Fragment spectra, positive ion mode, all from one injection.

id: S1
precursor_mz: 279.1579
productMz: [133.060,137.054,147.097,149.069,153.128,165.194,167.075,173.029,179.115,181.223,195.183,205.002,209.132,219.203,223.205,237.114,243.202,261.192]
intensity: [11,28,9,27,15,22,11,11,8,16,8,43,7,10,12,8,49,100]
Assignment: Best ion formula, uncertain: C16H23O4+. Much of the strong signal is not assigned to this ion. Eluted at 805 s.

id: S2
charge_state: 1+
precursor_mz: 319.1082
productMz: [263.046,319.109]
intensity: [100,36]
ann: ["C12H8FN2O4+","C16H16FN2O4+ precursor"]
Assignment: Best ion formula, uncertain: C16H16FN2O4+. A better scan would help confirm this. Eluted at 810 s.

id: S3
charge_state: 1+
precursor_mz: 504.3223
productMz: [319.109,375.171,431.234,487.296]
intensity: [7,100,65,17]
ann: ["C17H20O4P+","C21H28O4P+","C25H36O4P+","C29H44O4P+"]
Assignment: Best ion formula, uncertain: C29H47NO4P+. Eluted at 847 s.
Candidates for C29H43O4P [M+NH4]+, with the chance of each: CC(C)(C)c1cc2c(c(C(C)(C)C)c1)OP(=O)(O)Oc1c(cc(C(C)(C)C)cc1C(C)(C)C)C2, p=0.47; not listed, p=0.53

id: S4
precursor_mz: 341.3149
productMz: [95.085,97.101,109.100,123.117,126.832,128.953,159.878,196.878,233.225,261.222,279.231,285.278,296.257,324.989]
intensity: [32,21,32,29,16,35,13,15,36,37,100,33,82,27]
ann: ["C7H11+","C7H13+","C8H13+","C9H15+",null,null,null,null,"C17H29+",null,null,"C18H37O2+","C18H34NO2+",null]
Assignment: Best ion formula, uncertain: C20H41N2O2+. This ion alone may not settle the call. Eluted at 819 s.

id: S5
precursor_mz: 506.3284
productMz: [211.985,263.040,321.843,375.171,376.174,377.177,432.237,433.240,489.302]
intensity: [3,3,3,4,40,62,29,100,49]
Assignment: Best ion formula, uncertain: C29H47NO4P+. The selected precursor is its M+2 isotope peak. Eluted at 858 s.

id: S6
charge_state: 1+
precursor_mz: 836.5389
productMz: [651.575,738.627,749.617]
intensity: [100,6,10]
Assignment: Ion formula C46H79NO10P+; adduct and structure open. A better scan would help confirm this. Eluted at 843 s.

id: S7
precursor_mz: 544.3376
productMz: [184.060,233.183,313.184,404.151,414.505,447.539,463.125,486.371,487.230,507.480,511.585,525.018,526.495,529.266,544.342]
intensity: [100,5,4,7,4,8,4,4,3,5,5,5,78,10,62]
ann: ["C8H10NO4+",null,null,null,null,null,null,null,null,null,null,null,null,null,"C28H51NO7P+ precursor"]
Assignment: Best ion formula, uncertain: C28H51NO7P+. A better scan would help confirm this. Eluted at 865 s.

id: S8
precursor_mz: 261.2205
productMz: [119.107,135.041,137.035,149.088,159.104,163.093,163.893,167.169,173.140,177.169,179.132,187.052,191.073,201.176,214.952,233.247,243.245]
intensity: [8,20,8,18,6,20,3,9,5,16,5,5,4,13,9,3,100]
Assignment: Ion formula C18H29O+; adduct and structure open. A better scan would help confirm this. Much of the strong signal is not assigned to this ion. Eluted at 828 s.

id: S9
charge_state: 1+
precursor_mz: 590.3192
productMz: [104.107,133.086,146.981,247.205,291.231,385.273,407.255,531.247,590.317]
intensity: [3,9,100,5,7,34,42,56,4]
ann: [null,null,"C2H5NaO4P+","C17H27O+","C19H31O2+","C25H37O3+",null,"C27H41NaO7P+","C30H50NNaO7P+ precursor"]
Assignment: Probably LPC 22:6, C30H50NO7P, as [M+Na]+. Eluted at 849 s.

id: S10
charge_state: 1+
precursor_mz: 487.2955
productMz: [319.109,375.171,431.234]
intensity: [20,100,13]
ann: ["C17H20O4P+","C21H28O4P+","C25H36O4P+"]
Assignment: [M+H]+ of C29H43O4P; best candidate, uncertain: CC(C)(C)c1cc2c(c(C(C)(C)C)c1)OP(=O)(O)Oc1c(cc(C(C)(C)C)cc1C(C)(C)C)C2. Likely class: Organic phosphoric acids and derivatives. Eluted at 847 s.
Candidates for C29H43O4P [M+H]+, with the chance of each: CC(C)(C)c1cc2c(c(C(C)(C)C)c1)OP(=O)(O)Oc1c(cc(C(C)(C)C)cc1C(C)(C)C)C2, p=0.54; CC(C)(C)c1ccc2c(C(C)(C)C)c1Cc1c(C(C)(C)C)ccc(c1C(C)(C)C)OP(=O)(O)O2, p=0.04; COP1(=O)Oc2c(cc(C(C)(C)C)cc2C(C)(C)C)-c2cc(C(C)(C)C)cc(C(C)(C)C)c2O1, p=0.04; CC(C)(C)c1cc2c(c(C(C)(C)C)c1)Cc1c(cc(C(C)(C)C)cc1C(C)(C)C)OP(=O)(O)O2, p=0.04; not listed, p=0.34

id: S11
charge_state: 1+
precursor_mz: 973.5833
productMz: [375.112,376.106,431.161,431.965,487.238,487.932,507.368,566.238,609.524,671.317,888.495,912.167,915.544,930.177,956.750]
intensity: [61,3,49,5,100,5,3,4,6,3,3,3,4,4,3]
ann: [null,null,null,null,null,null,null,null,"C41H69O3+",null,null,null,null,null,null]
Assignment: Best ion formula, uncertain: C58H87O8P2+. A better scan would help confirm this. Eluted at 874 s.
Candidates for C29H43O4P [2M+H]+, with the chance of each: CC(C)(C)c1cc2c(c(C(C)(C)C)c1)OP(=O)(O)Oc1c(cc(C(C)(C)C)cc1C(C)(C)C)C2, p=0.30; not listed, p=0.70

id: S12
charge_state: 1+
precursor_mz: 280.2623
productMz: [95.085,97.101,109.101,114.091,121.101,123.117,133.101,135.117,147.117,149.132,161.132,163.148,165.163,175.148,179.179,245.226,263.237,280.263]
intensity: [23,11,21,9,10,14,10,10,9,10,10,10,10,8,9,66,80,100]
ann: ["C7H11+","C7H13+","C8H13+","C6H12NO+","C9H13+","C9H15+","C10H13+","C10H15+","C11H15+","C11H17+",null,"C12H19+","C12H21+",null,"C13H23+","C18H29+","C18H31O+","C18H34NO+ precursor"]
Assignment: Ion C18H34NO+, likely [M+H]+ of C18H33NO; structure open. Likely class: Fatty Acyls. Eluted at 804 s.

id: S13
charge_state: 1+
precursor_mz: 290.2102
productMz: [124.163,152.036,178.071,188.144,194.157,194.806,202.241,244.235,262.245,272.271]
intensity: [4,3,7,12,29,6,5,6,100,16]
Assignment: Ion formula C18H28NO2+; adduct and structure open. A better scan would help confirm this. Much of the strong signal is not assigned to this ion. Eluted at 863 s.

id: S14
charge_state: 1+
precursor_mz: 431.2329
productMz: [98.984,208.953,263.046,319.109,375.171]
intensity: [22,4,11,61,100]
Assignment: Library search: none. Formula candidates: C25H36O4P+ (score 0.38, explains 86%). Neutral losses: C4H8 to 375.171. Eluted at 852 s.

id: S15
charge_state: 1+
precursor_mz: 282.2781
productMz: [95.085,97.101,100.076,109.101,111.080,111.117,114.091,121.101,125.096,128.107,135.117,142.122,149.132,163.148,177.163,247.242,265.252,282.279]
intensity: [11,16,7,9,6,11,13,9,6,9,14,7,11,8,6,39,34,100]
ann: ["C7H11+","C7H13+","C5H10NO+","C8H13+","C7H11O+","C8H15+","C6H12NO+","C9H13+","C8H13O+","C7H14NO+","C10H15+","C8H16NO+","C11H17+",null,null,"C18H31+","C18H33O+","C18H36NO+ precursor"]
Assignment: A weak lead: FA 18:1 amide, C18H35NO, [M+H]+. Eluted at 881 s.

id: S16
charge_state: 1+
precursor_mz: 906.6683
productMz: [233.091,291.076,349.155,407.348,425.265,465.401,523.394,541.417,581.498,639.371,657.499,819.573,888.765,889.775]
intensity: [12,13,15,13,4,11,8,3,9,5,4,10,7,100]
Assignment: Ion formula C45H96NO16+; adduct and structure open. A better scan would help confirm this. Much of the strong signal is not assigned to this ion. Eluted at 815 s.

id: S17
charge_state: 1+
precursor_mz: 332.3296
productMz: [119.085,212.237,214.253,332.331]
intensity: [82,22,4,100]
ann: ["C9H11+","C14H30N+","C14H32N+","C23H42N+ precursor"]
Assignment: [M]+ of C23H42N; a weak lead is dodecyl-[(4-ethylphenyl)methyl]-dimethylazanium, CCCCCCCCCCCC[N+](C)(C)Cc1ccc(CC)cc1 or something close to it. Likely class: Benzene and substituted derivatives. Eluted at 866 s.
Candidates for C23H42N [M]+, with the chance of each: dodecyl-[(4-ethylphenyl)methyl]-dimethylazanium, CCCCCCCCCCCC[N+](C)(C)Cc1ccc(CC)cc1, p=0.57; not listed, p=0.43

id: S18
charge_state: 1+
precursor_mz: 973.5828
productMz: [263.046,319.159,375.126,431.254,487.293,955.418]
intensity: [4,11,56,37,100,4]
ann: [null,null,"C20H25O3P2+",null,"C22H49O7P2+",null]
Assignment: Best ion formula, uncertain: C58H87O8P2+. A better scan would help confirm this. Eluted at 813 s.

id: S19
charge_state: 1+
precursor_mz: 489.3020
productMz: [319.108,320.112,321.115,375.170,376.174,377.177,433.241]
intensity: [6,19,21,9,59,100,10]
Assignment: Best ion formula, uncertain: C29H44O4P+. The selected precursor is its M+2 isotope peak. Eluted at 803 s.

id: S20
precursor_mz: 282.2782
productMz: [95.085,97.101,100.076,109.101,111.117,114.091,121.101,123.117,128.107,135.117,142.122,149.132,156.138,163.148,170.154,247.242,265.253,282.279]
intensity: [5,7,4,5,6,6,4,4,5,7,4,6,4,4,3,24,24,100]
ann: ["C7H11+","C7H13+","C5H10NO+","C8H13+","C8H15+","C6H12NO+","C9H13+","C9H15+","C7H14NO+","C10H15+","C8H16NO+","C11H17+","C9H18NO+",null,"C10H20NO+","C18H31+","C18H33O+","C18H36NO+ precursor"]
Assignment: A weak lead: FA 18:1 amide, C18H35NO, [M+H]+. Eluted at 818 s.

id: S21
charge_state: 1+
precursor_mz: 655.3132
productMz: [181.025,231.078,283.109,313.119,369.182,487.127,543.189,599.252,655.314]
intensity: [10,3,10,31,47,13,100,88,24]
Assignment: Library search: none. Formula candidates: C40H44N2NaO5+ (score 0.29, explains 100%). Neutral losses: C4H8 to 599.252. Eluted at 799 s.

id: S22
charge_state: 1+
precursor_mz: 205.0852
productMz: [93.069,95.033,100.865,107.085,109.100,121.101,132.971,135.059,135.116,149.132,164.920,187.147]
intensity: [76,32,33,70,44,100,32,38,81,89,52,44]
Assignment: Ion formula C12H13O3+; adduct and structure open. A better scan would help confirm this. Eluted at 811 s.

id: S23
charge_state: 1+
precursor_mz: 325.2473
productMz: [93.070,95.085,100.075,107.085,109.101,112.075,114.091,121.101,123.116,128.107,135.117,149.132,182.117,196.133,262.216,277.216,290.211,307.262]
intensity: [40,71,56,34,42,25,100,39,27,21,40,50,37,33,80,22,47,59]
ann: ["C7H9+","C7H11+","C5H10NO+","C8H11+","C8H13+","C6H10NO+","C6H12NO+","C9H13+","C9H15+","C7H14NO+","C10H15+","C11H17+","C10H16NO2+","C11H18NO2+","C17H28NO+",null,"C18H28NO2+",null]
Assignment: Best ion formula, uncertain: C18H33N2O3+. A better scan would help confirm this. Eluted at 855 s.

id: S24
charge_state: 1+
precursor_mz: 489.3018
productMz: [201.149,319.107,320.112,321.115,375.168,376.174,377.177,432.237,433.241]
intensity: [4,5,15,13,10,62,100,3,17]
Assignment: Best ion formula, uncertain: C29H44O4P+. The selected precursor is its M+2 isotope peak. Eluted at 859 s.

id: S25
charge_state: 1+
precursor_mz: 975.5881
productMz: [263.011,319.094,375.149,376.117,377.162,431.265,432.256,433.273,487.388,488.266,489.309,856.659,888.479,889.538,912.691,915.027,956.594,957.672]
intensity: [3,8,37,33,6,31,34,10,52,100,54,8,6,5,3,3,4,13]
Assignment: Best ion formula, uncertain: C58H87O8P2+. The selected precursor is its M+2 isotope peak. Eluted at 834 s.

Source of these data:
Species: Mus musculus
Instrument: LTQ Orbitrap Velos
Sample metadata: strain: C57BL/6J; treatment: West Nile virus E218A mutant; extract: MPLEx chloroform/methanol, lipid phase; method: LC-MS/MS lipidomics, positive mode, C18 150 mm; material: brain cortex; time: 6 days
Data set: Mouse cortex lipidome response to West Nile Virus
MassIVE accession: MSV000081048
